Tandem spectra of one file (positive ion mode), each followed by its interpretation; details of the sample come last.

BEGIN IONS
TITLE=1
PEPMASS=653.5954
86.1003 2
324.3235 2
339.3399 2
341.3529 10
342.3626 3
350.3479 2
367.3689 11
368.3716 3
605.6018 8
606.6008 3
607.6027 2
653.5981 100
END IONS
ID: Composition C41H78N2NaO2+; not identified further. Another ion of the same compound would help confirm this. Eluted at 12.0 min.

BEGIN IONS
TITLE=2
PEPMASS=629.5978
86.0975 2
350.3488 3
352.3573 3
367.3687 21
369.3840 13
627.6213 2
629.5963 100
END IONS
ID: Candidate ion formulas, none certain: C41H77N2O2+ 0.71. The first would be C41H76N2O2 as [M+H]+. Under C41H77N2O2+: main product ions: 369.3840 C23H49N2O+, 367.3687 C23H47N2O+, 352.3573 C23H46NO+, 86.0975 C5H12N+. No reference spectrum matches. Eluted at 12.9 min.

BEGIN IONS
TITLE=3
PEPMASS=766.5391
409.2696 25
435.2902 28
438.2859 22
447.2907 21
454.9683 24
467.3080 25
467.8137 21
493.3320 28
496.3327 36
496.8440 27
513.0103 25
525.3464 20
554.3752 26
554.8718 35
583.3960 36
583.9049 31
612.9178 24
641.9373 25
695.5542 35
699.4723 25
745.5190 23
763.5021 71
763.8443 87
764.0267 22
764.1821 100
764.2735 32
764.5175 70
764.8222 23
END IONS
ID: Best ion formula, uncertain: C43H77NO8P+. Some main peaks are unassigned, so the spectrum may be mixed. Eluted at 13.0 min.

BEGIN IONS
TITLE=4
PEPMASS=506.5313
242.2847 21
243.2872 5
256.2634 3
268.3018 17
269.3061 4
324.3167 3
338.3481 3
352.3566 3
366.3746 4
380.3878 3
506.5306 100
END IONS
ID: Composition C34H68NO+; not identified further. A better scan would help confirm this. Eluted at 13.1 min.

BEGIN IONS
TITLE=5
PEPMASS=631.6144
86.0978 9
350.3412 28 C23H44NO+
351.3454 6
367.3690 100 C23H47N2O+
368.3728 27
628.5859 22
631.6138 27 C41H79N2O2+ precursor
END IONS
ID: Tentatively N-[5-[[(Z)-octadec-9-enoyl]amino]pentyl]octadec-9-enamide, CCCCCCCCC=CCCCCCCCC(=O)NCCCCCNC(=O)CCCCCCCC=CCCCCCCCC or a related isomer (C41H78N2O2, [M+H]+). Likely class: Fatty Acyls. Eluted at 12.0 min.
Structure candidates for C41H78N2O2 [M+H]+, most likely first: 0.62 N-[5-[[(Z)-octadec-9-enoyl]amino]pentyl]octadec-9-enamide, CCCCCCCCC=CCCCCCCCC(=O)NCCCCCNC(=O)CCCCCCCC=CCCCCCCCC; 0.38 none of these

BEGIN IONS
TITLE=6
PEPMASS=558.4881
416.3873 2
540.4766 23 C36H62NO2+
541.4815 14
558.4893 100 C36H64NO3+ precursor
END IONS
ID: Composition C36H64NO3+; not identified further. A better scan would help confirm this. Eluted at 11.9 min.

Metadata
Source given for the study: food metagenome
Instrument: maXis
Study design: Grain, plant, animal-feed and complex food samples from the Global FoodOmics project were profiled by untargeted LC-MS/MS. The design is a survey of many different foods with no intervention.
This injection: food description: 42badult; material: Grain_mixtures_zoo_foods_corn_base; extract: ethanol; method: C18 RP-UHPLC, positive mode LC-MS/MS, Bruker maXis Impact
Title: GFOP - Food - Plate22 grain complex
MassIVE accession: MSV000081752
